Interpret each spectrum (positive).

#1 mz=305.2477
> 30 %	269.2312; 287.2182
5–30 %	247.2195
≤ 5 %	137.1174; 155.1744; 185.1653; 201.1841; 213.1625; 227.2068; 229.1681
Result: Ion formula C20H33O2+; adduct and structure open. A better scan would help confirm this. Much of the strong signal is not assigned to this ion. RT = 7.1 min

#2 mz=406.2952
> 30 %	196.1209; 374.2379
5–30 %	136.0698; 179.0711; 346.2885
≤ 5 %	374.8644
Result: Ion formula C24H40NO4+; adduct and structure open. A better scan would help confirm this. Much of the strong signal is not assigned to this ion. RT = 7.6 min

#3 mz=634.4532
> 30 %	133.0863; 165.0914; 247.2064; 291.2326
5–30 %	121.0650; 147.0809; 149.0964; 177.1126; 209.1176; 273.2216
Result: [M+NH4]+ of C33H60O10; best candidate, uncertain: Nonoxynol-9, CCCCCCCCCc1ccc(OCCOCCOCCOCCOCCOCCOCCOCCOCCO)cc1. Class: Phenol ethers. RT = 6.6 min.
Candidates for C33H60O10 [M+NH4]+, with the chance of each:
  Nonoxynol-9, CCCCCCCCCc1ccc(OCCOCCOCCOCCOCCOCCOCCOCCOCCO)cc1, p=52%
  CCC(C)CCC(CC)c1ccc(OCCOCCOCCOCCOCCOCCOCCOCCOCCO)cc1, p=7%
  CCC(C)CC(C)(CC)c1ccc(OCCOCCOCCOCCOCCOCCOCCOCCOCCO)cc1, p=6%
  CCCCCCC(C)(C)c1ccc(OCCOCCOCCOCCOCCOCCOCCOCCOCCO)cc1, p=5%
  something else, p=30%
Peak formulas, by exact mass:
  121.0650 C8H9O+
  133.0863 C6H13O3+
  147.0809 C10H11O+
  149.0964 C10H13O+
  165.0914 C10H13O2+
  177.1126 C8H17O4+
  209.1176 C12H17O3+
  247.2064 C17H27O+
  273.2216 C19H29O+
  291.2326 C19H31O2+

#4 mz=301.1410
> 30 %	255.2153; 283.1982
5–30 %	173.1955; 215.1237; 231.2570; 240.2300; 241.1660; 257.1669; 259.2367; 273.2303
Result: Ion formula C16H22NaO4+; adduct and structure open. Another ion of the same compound would help confirm this. RT = 6.7 min

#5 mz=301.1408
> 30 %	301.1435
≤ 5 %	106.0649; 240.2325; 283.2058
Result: Ion formula C16H22NaO4+; adduct and structure open. Another ion of the same compound would help confirm this. RT = 7.3 min

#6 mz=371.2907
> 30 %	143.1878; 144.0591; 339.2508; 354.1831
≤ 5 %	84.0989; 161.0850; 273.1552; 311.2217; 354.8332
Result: Ion formula C20H39N2O4+; adduct and structure open. A better scan would help confirm this. Much of the strong signal is not assigned to this ion. RT = 6.8 min

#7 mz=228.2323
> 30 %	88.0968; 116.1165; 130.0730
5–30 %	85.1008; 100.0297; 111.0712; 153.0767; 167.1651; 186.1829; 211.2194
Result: Tentative composition C14H30NO+. A better scan would help confirm this. RT = 7.7 min

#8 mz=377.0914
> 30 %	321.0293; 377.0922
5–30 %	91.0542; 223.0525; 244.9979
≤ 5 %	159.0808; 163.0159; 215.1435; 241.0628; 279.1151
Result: Losses from the precursor: C4H8 to 321.0293, H3PO4 to 279.1151. Small ions: 91.0542 C7H7+. Formula candidates: C15H23O7P2+, score 0.23. RT = 7.6 min

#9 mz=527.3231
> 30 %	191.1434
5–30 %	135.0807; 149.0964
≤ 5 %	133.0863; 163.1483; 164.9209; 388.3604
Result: Small ions: 149.0964 C10H13O+, 135.0807 C9H11O+. Formula candidates: C29H43N4O5+, score 0.12; C28H47O9+, score 0.12. RT = 7.0 min

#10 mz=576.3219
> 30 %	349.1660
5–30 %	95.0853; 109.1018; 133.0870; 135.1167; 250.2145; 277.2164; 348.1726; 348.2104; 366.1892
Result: Small ions: 135.1167 C10H15+, 109.1018 C8H13+, 95.0853 C7H11+. RT = 7.7 min

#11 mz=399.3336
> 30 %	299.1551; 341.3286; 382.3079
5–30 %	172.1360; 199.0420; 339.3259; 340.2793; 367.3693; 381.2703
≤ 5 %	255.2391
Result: Tentatively CCCCCCCCCCCCCC(=O)NC(CCCN=C(N)N)C(=O)OC or a related isomer (C21H42N4O3, [M+H]+). Class: Carboxylic acids and derivatives. A better scan would help confirm this. RT = 7.1 min.
Candidates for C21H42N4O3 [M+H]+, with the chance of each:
  CCCCCCCCCCCCCC(=O)NC(CCCN=C(N)N)C(=O)OC, p=58%
  something else, p=42%
Peak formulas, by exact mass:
  341.3286 C19H41N4O+ (loss of C2H2O2)
  382.3079 C21H40N3O3+ (loss of NH3)

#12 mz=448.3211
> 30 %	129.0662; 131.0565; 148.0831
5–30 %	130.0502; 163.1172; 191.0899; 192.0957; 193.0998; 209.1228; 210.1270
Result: Small ions: 130.0502 C5H8NO3+, 129.0662 C5H9N2O2+. RT = 6.9 min

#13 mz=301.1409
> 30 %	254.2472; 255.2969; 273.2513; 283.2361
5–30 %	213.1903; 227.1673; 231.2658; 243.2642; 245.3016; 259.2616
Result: Tentative composition C16H22NaO4+. RT = 7.5 min

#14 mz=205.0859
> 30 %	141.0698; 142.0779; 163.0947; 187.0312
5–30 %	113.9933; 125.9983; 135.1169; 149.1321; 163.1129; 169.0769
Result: Tentative composition C12H13O3+. RT = 7.6 min

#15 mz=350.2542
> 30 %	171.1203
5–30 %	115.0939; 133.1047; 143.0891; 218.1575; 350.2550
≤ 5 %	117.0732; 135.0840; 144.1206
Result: Formula candidates: C18H40NOS2+, score 0.16. RT = 7.4 min

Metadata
Species: Homo sapiens
MS platform: LTQ Velos ETD
Sample: material: cerebrospinal fluid; method: lipidomics LC-MS/MS positive mode; clinical group: reference population (no known metabolic disease)
Project: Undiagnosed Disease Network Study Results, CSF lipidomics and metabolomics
